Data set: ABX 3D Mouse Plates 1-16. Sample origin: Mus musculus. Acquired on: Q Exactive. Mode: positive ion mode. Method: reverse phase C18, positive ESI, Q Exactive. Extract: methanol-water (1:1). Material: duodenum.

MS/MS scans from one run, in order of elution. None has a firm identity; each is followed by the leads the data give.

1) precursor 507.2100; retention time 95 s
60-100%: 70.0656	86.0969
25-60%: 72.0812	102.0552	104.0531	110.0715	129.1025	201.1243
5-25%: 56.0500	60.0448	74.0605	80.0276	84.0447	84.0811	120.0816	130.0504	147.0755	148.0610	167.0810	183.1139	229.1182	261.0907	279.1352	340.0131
Likely formula C20H34N4O9S ([M+H]+, ion C20H35N4O9S+). A better scan would help confirm this.
Possible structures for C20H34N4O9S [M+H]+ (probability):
- 12% CSCCC(NC(=O)C(CCC(=O)O)NC(=O)C(NC(=O)C(N)CCC(=O)O)C(C)C)C(=O)O (in silico)
- 88% other
Peak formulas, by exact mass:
- 56.0500: C3H6N+
- 60.0448: C2H6NO+
- 70.0656: C4H8N+
- 72.0812: C4H10N+
- 74.0605: C3H8NO+
- 84.0447: C4H6NO+
- 84.0811: C5H10N+
- 86.0969: C5H12N+
- 102.0552: C4H8NO2+
- 104.0531: C4H10NS+
- 110.0715: C5H8N3+
- 120.0816: C8H10N+
- 130.0504: C5H8NO3+
- 148.0610: C5H10NO4+
- 167.0810: C8H11N2O2+
- 183.1139: C9H15N2O2+
- 201.1243: C9H17N2O3+
- 229.1182: C10H17N2O4+
- 279.1352: C14H19N2O4+

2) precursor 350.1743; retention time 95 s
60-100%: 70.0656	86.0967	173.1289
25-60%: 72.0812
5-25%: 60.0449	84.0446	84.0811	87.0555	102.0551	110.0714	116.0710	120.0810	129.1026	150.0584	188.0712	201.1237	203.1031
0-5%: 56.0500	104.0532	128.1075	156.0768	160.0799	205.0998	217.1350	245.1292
Likely formula C14H27N3O5S ([M+H]+, ion C14H28N3O5S+). Likely class: Carboxylic acids and derivatives.
Possible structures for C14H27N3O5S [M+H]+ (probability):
- 30% Ser-Ile-Met, CCC(C)C(NC(=O)C(N)CO)C(=O)NC(CCSC)C(=O)O
- 16% Ser-Leu-Met, CSCCC(NC(=O)C(CC(C)C)NC(=O)C(N)CO)C(=O)O
- 54% other
Peak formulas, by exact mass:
- 56.0500: C3H6N+
- 60.0449: C2H6NO+
- 70.0656: C4H8N+
- 72.0812: C4H10N+
- 84.0446: C4H6NO+
- 84.0811: C5H10N+
- 86.0967: C5H12N+
- 87.0555: C3H7N2O+
- 102.0551: C4H8NO2+
- 104.0532: C4H10NS+
- 110.0714: C5H8N3+
- 116.0710: C5H10NO2+
- 120.0810: C8H10N+
- 128.1075: C7H14NO+
- 150.0584: C5H12NO2S+
- 156.0768: C6H10N3O2+
- 173.1289: C8H17N2O2+
- 188.0712: C11H10NO2+
- 201.1237: C9H17N2O3+
- 203.1031: C8H15N2O4+

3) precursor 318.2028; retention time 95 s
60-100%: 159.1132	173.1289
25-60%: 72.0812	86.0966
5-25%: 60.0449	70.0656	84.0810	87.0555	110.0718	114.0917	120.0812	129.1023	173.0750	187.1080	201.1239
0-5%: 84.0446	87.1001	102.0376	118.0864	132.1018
[M+H]+ of C14H27N3O5; a weak lead is Ser-Val-Leu, CC(C)CC(NC(=O)C(NC(=O)C(N)CO)C(C)C)C(=O)O or something close to it. Likely class: Carboxylic acids and derivatives.
Possible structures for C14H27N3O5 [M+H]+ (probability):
- 20% Ser-Val-Ile, CCC(C)C(NC(=O)C(NC(=O)C(N)CO)C(C)C)C(=O)O
- 15% Ser-Val-Leu, CC(C)CC(NC(=O)C(NC(=O)C(N)CO)C(C)C)C(=O)O
- 7% Ser-Leu-Val, CC(C)CC(NC(=O)C(N)CO)C(=O)NC(C(=O)O)C(C)C
- 58% other
Peak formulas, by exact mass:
- 60.0449: C2H6NO+
- 70.0656: C4H8N+
- 72.0812: C4H10N+
- 84.0446: C4H6NO+
- 84.0810: C5H10N+
- 86.0966: C5H12N+
- 87.0555: C3H7N2O+
- 110.0718: C5H8N3+
- 114.0917: C6H12NO+
- 120.0812: C8H10N+
- 159.1132: C7H15N2O2+
- 173.1289: C8H17N2O2+
- 187.1080: C8H15N2O3+
- 201.1239: C9H17N2O3+

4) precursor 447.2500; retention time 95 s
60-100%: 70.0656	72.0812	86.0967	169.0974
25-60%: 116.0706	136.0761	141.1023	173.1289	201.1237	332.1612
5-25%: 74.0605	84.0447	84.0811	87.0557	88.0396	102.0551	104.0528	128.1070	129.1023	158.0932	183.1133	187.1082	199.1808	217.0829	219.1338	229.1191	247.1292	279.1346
Small ions: 173.1289 C8H17N2O2+, 169.0974 C8H13N2O2+, 141.1023 C7H13N2O+, 136.0761 C8H10NO+, 116.0706 C5H10NO2+, 102.0551 C4H8NO2+, 88.0396 C3H6NO2+, 87.0557 C3H7N2O+, 86.0967 C5H12N+, 84.0811 C5H10N+, 84.0447 C4H6NO+, 74.0605 C3H8NO+, 72.0812 C4H10N+, 70.0656 C4H8N+. Possible markers: 136.0761 (tyrosine immonium), 86.0967 (leucine or isoleucine immonium), 70.0656 (proline immonium). Formula candidates: C24H35N2O6+ 0.23. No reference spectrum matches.

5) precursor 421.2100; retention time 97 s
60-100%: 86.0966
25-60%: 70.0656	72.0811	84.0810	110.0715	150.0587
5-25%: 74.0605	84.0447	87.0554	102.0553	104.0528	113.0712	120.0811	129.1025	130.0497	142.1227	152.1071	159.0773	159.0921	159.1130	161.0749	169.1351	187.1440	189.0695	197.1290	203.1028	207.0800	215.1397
Likely formula C17H32N4O6S ([M+H]+, ion C17H33N4O6S+).
Peak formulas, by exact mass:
- 70.0656: C4H8N+
- 72.0811: C4H10N+
- 74.0605: C3H8NO+
- 84.0447: C4H6NO+
- 84.0810: C5H10N+
- 86.0966: C5H12N+
- 87.0554: C3H7N2O+
- 102.0553: C4H8NO2+
- 104.0528: C4H10NS+
- 110.0715: C5H8N3+
- 113.0712: C5H9N2O+
- 120.0811: C8H10N+
- 130.0497: C5H8NO3+
- 142.1227: C8H16NO+
- 150.0587: C5H12NO2S+
- 152.1071: C9H14NO+
- 159.0773: C6H11N2O3+
- 159.0921: C10H11N2+
- 159.1130: C7H15N2O2+
- 161.0749: C6H13N2OS+
- 187.1440: C9H19N2O2+
- 197.1290: C10H17N2O2+
- 203.1028: C8H15N2O4+
- 215.1397: C10H19N2O3+

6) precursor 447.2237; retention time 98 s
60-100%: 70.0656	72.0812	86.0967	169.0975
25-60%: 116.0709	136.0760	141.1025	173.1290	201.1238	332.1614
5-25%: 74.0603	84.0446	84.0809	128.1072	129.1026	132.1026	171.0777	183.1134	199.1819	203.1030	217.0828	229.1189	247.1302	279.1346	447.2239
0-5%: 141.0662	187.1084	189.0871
Likely formula C22H30N4O6 ([M+H]+, ion C22H31N4O6+).
Possible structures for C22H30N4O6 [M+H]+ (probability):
- 8% CC(NC(=O)C1CCCN1)C(=O)NC(Cc1ccc(O)cc1)C(=O)N1CCCC1C(=O)O (in silico)
- 7% CC(N)C(=O)N1CCCC1C(=O)NC(Cc1ccc(O)cc1)C(=O)N1CCCC1C(=O)O (in silico)
- 85% other
Peak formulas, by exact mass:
- 70.0656: C4H8N+
- 72.0812: C4H10N+
- 74.0603: C3H8NO+
- 84.0446: C4H6NO+
- 84.0809: C5H10N+
- 86.0967: C5H12N+
- 116.0709: C5H10NO2+
- 128.1072: C7H14NO+
- 132.1026: C6H14NO2+
- 136.0760: C8H10NO+
- 141.0662: C6H9N2O2+
- 141.1025: C7H13N2O+
- 169.0975: C8H13N2O2+
- 173.1290: C8H17N2O2+
- 183.1134: C9H15N2O2+
- 187.1084: C8H15N2O3+
- 189.0871: C7H13N2O4+
- 201.1238: C9H17N2O3+
- 203.1030: C8H15N2O4+
- 217.0828: C8H13N2O5+
- 229.1189: C10H17N2O4+
- 247.1302: C10H19N2O5+
- 279.1346: C14H19N2O4+
- 332.1614: C17H22N3O4+
- 447.2239: C22H31N4O6+ precursor

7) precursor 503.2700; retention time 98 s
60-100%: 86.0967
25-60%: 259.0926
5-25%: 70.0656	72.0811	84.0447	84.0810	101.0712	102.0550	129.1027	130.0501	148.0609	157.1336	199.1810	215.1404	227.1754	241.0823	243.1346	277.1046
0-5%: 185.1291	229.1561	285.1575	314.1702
Best ion formula, uncertain: C22H39N4O9+.
Possible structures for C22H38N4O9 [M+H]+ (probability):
- 14% CC(C)CC(N)C(=O)NC(CC(C)C)C(=O)NC(CCC(=O)O)C(=O)NC(CCC(=O)O)C(=O)O (in silico)
- 86% other
Peak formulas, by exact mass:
- 70.0656: C4H8N+
- 72.0811: C4H10N+
- 84.0447: C4H6NO+
- 84.0810: C5H10N+
- 86.0967: C5H12N+
- 101.0712: C4H9N2O+
- 102.0550: C4H8NO2+
- 130.0501: C5H8NO3+
- 148.0609: C5H10NO4+
- 157.1336: C8H17N2O+
- 199.1810: C11H23N2O+
- 227.1754: C12H23N2O2+
- 241.0823: C10H13N2O5+
- 243.1346: C11H19N2O4+
- 259.0926: C10H15N2O6+
- 277.1046: C10H17N2O7+

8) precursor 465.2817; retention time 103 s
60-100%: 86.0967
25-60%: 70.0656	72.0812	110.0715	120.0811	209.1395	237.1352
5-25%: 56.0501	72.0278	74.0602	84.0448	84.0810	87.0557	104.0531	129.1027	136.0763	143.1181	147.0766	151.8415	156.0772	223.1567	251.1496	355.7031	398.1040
Likely formula C22H36N6O5 ([M+H]+, ion C22H37N6O5+). Likely class: Polypeptides. A better scan would help confirm this.
Possible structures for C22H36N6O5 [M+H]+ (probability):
- 6% CCC(C)C(NC(=O)C(NC(=O)C1CCCN1C(=O)C(N)Cc1cnc[nH]1)C(C)C)C(=O)O (in silico)
- 5% CC(C)CC(NC(=O)C(NC(=O)C1CCCN1C(=O)C(N)Cc1cnc[nH]1)C(C)C)C(=O)O (in silico)
- 89% other
Peak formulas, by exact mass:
- 56.0501: C3H6N+
- 70.0656: C4H8N+
- 72.0812: C4H10N+
- 74.0602: C3H8NO+
- 84.0448: C4H6NO+
- 84.0810: C5H10N+
- 86.0967: C5H12N+
- 87.0557: C3H7N2O+
- 110.0715: C5H8N3+
- 120.0811: C8H10N+
- 136.0763: C8H10NO+
- 143.1181: C7H15N2O+
- 147.0766: C5H11N2O3+
- 156.0772: C6H10N3O2+
- 237.1352: C11H17N4O2+
- 251.1496: C12H19N4O2+

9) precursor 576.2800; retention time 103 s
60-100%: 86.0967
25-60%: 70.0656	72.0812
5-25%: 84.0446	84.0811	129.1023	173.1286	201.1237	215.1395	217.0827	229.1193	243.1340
Small ions: 86.0967 C5H12N+, 84.0811 C5H10N+, 84.0446 C4H6NO+, 72.0812 C4H10N+, 70.0656 C4H8N+. Possible markers: 86.0967 (leucine or isoleucine immonium), 70.0656 (proline immonium). Formula: undetermined. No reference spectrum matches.

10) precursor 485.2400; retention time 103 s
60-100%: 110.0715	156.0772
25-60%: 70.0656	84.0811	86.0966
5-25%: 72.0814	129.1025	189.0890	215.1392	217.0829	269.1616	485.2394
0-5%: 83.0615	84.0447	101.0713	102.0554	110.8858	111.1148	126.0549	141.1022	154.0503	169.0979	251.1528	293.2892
Small ions: 110.0715 C5H8N3+, 86.0966 C5H12N+, 84.0811 C5H10N+, 72.0814 C4H10N+, 70.0656 C4H8N+. Possible markers: 110.0715 (histidine immonium), 86.0966 (leucine or isoleucine immonium), 84.0811 (lysine or pipecolate immonium). Formula candidates: C25H33N4O6+ 0.13. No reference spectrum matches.

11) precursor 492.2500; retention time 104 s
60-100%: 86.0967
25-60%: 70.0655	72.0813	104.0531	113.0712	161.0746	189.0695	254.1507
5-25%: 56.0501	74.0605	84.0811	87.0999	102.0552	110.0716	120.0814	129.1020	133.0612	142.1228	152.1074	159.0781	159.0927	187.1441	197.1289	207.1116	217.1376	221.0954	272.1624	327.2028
Best ion formula, uncertain: C20H38N5O7S+.
Peak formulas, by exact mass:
- 56.0501: C3H6N+
- 70.0655: C4H8N+
- 72.0813: C4H10N+
- 74.0605: C3H8NO+
- 84.0811: C5H10N+
- 86.0967: C5H12N+
- 102.0552: C4H8NO2+
- 104.0531: C4H10NS+
- 110.0716: C5H8N3+
- 113.0712: C5H9N2O+
- 120.0814: C8H10N+
- 133.0612: C4H9N2O3+
- 142.1228: C8H16NO+
- 152.1074: C9H14NO+
- 159.0927: C10H11N2+
- 161.0746: C6H13N2OS+
- 187.1441: C9H19N2O2+
- 197.1289: C10H17N2O2+
- 217.1376: C10H21N2OS+
- 254.1507: C12H20N3O3+
- 327.2028: C15H27N4O4+

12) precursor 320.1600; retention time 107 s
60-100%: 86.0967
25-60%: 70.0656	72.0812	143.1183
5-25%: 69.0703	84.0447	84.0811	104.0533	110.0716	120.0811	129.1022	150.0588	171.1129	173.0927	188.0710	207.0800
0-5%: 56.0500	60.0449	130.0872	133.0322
[M+H]+ of C16H21N3O4; a weak lead is Pro-Gly-Phe, O=C(CNC(=O)C1CCCN1)NC(Cc1ccccc1)C(=O)O or something close to it. A better scan would help confirm this.
Possible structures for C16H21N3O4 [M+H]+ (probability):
- 59% Pro-Gly-Phe, O=C(CNC(=O)C1CCCN1)NC(Cc1ccccc1)C(=O)O
- 41% other
Peak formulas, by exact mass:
- 69.0703: C5H9+
- 70.0656: C4H8N+
- 72.0812: C4H10N+
- 84.0447: C4H6NO+
- 84.0811: C5H10N+
- 86.0967: C5H12N+
- 110.0716: C5H8N3+
- 120.0811: C8H10N+
- 143.1183: C7H15N2O+
- 171.1129: C8H15N2O2+
- 173.0927: C7H13N2O3+
- 188.0710: C11H10NO2+
- 207.0800: C15H11O+

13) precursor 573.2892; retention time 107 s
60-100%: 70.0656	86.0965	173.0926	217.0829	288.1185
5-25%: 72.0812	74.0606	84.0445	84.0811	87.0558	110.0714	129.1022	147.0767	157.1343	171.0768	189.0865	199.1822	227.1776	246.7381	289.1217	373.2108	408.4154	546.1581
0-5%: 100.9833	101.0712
Best ion formula, uncertain: C24H41N6O10+.
Peak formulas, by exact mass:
- 70.0656: C4H8N+
- 72.0812: C4H10N+
- 74.0606: C3H8NO+
- 84.0445: C4H6NO+
- 84.0811: C5H10N+
- 86.0965: C5H12N+
- 87.0558: C3H7N2O+
- 101.0712: C4H9N2O+
- 110.0714: C5H8N3+
- 147.0767: C5H11N2O3+
- 157.1343: C8H17N2O+
- 171.0768: C7H11N2O3+
- 173.0926: C7H13N2O3+
- 189.0865: C7H13N2O4+
- 288.1185: C11H18N3O6+

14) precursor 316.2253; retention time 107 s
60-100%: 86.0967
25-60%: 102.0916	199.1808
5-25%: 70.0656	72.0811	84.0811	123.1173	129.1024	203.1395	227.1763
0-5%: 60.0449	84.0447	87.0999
Small ions: 123.1173 C9H15+, 102.0916 C5H12NO+, 86.0967 C5H12N+, 84.0811 C5H10N+, 72.0811 C4H10N+, 70.0656 C4H8N+. Possible markers: 86.0967 (leucine or isoleucine immonium). Formula: undetermined. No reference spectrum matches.

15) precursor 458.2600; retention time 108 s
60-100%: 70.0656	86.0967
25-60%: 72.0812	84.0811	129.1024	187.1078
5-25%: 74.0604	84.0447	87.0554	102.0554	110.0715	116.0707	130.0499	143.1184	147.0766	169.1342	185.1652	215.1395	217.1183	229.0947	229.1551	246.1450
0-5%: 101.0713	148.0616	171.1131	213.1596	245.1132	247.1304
Best ion formula, uncertain: C20H36N5O7+. Another ion of the same compound would help confirm this.
Peak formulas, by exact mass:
- 70.0656: C4H8N+
- 72.0812: C4H10N+
- 74.0604: C3H8NO+
- 84.0447: C4H6NO+
- 84.0811: C5H10N+
- 86.0967: C5H12N+
- 87.0554: C3H7N2O+
- 101.0713: C4H9N2O+
- 102.0554: C4H8NO2+
- 110.0715: C5H8N3+
- 116.0707: C5H10NO2+
- 130.0499: C5H8NO3+
- 143.1184: C7H15N2O+
- 147.0766: C5H11N2O3+
- 148.0616: C6H6N5+
- 169.1342: C9H17N2O+
- 171.1131: C8H15N2O2+
- 185.1652: C10H21N2O+
- 187.1078: C8H15N2O3+
- 213.1596: C11H21N2O2+
- 215.1395: C10H19N2O3+
- 217.1183: C9H17N2O4+
- 229.1551: C11H21N2O3+
- 245.1132: C10H17N2O5+
- 246.1450: C10H20N3O4+

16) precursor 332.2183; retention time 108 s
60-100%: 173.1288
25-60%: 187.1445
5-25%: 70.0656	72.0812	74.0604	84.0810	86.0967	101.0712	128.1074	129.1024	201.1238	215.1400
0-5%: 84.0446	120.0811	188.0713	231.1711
Likely formula C15H29N3O5 ([M+H]+, ion C15H30N3O5+).
Possible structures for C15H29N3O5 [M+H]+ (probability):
- 20% Thr-Val-Leu, CC(C)CC(NC(=O)C(NC(=O)C(N)C(C)O)C(C)C)C(=O)O
- 14% Thr-Val-Ile, CCC(C)C(NC(=O)C(NC(=O)C(N)C(C)O)C(C)C)C(=O)O
- 66% other
Peak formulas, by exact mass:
- 70.0656: C4H8N+
- 72.0812: C4H10N+
- 74.0604: C3H8NO+
- 84.0446: C4H6NO+
- 84.0810: C5H10N+
- 86.0967: C5H12N+
- 101.0712: C4H9N2O+
- 128.1074: C7H14NO+
- 173.1288: C8H17N2O2+
- 187.1445: C9H19N2O2+
- 201.1238: C9H17N2O3+
- 215.1400: C10H19N2O3+

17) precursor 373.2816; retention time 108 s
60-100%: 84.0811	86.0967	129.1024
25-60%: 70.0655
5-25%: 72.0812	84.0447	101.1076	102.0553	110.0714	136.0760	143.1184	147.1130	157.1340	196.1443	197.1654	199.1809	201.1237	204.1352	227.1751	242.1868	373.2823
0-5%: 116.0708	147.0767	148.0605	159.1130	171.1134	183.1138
[M+H]+ of C18H36N4O4; a weak lead is Lys-Ile-Leu, CCC(C)C(NC(=O)C(N)CCCCN)C(=O)NC(CC(C)C)C(=O)O or something close to it. Likely class: Polypeptides.
Peak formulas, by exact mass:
- 70.0655: C4H8N+
- 72.0812: C4H10N+
- 84.0447: C4H6NO+
- 84.0811: C5H10N+
- 86.0967: C5H12N+
- 101.1076: C5H13N2+
- 102.0553: C4H8NO2+
- 110.0714: C5H8N3+
- 116.0708: C5H10NO2+
- 136.0760: C8H10NO+
- 143.1184: C7H15N2O+
- 147.0767: C5H11N2O3+
- 147.1130: C6H15N2O2+
- 148.0605: C5H10NO4+
- 157.1340: C8H17N2O+
- 159.1130: C7H15N2O2+
- 171.1134: C8H15N2O2+
- 196.1443: C10H18N3O+
- 197.1654: C11H21N2O+
- 199.1809: C11H23N2O+
- 201.1237: C9H17N2O3+
- 204.1352: C8H18N3O3+
- 227.1751: C12H23N2O2+
- 242.1868: C12H24N3O2+
- 373.2823: C18H37N4O4+ precursor

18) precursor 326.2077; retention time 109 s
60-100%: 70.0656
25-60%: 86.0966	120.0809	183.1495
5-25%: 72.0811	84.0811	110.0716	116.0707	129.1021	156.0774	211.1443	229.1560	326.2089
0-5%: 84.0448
[M+H]+ of C16H27N3O4; a weak lead is Pro-Ile-Pro, CCC(C)C(NC(=O)C1CCCN1)C(=O)N1CCCC1C(=O)O or something close to it.
Possible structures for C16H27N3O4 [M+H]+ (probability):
- 39% Pro-Ile-Pro, CCC(C)C(NC(=O)C1CCCN1)C(=O)N1CCCC1C(=O)O
- 7% Pro-Leu-Pro, CC(C)CC(NC(=O)C1CCCN1)C(=O)N1CCCC1C(=O)O
- 4% Ile-Pro-Pro, CCC(C)C(N)C(=O)N1CCCC1C(=O)N1CCCC1C(=O)O
- 50% other
Peak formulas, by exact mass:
- 70.0656: C4H8N+
- 72.0811: C4H10N+
- 84.0811: C5H10N+
- 86.0966: C5H12N+
- 110.0716: C5H8N3+
- 116.0707: C5H10NO2+
- 120.0809: C8H10N+
- 156.0774: C6H10N3O2+
- 183.1495: C10H19N2O+
- 211.1443: C11H19N2O2+
- 229.1560: C11H21N2O3+ (C5H7NO lost)
- 326.2089: C16H28N3O4+ precursor

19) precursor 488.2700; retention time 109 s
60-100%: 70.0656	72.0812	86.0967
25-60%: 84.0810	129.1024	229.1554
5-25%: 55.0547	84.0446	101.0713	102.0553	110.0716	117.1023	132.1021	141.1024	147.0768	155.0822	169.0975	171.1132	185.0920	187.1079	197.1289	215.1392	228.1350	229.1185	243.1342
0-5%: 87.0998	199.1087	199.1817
Best ion formula, uncertain: C21H38N5O8+.
Peak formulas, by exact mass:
- 55.0547: C4H7+
- 70.0656: C4H8N+
- 72.0812: C4H10N+
- 84.0446: C4H6NO+
- 84.0810: C5H10N+
- 86.0967: C5H12N+
- 101.0713: C4H9N2O+
- 102.0553: C4H8NO2+
- 110.0716: C5H8N3+
- 117.1023: C5H13N2O+
- 132.1021: C6H14NO2+
- 141.1024: C7H13N2O+
- 147.0768: C5H11N2O3+
- 155.0822: C7H11N2O2+
- 169.0975: C8H13N2O2+
- 171.1132: C8H15N2O2+
- 185.0920: C8H13N2O3+
- 187.1079: C8H15N2O3+
- 197.1289: C10H17N2O2+
- 199.1087: C9H15N2O3+
- 199.1817: C11H23N2O+
- 215.1392: C10H19N2O3+
- 228.1350: C10H18N3O3+
- 229.1185: C10H17N2O4+
- 229.1554: C11H21N2O3+
- 243.1342: C11H19N2O4+
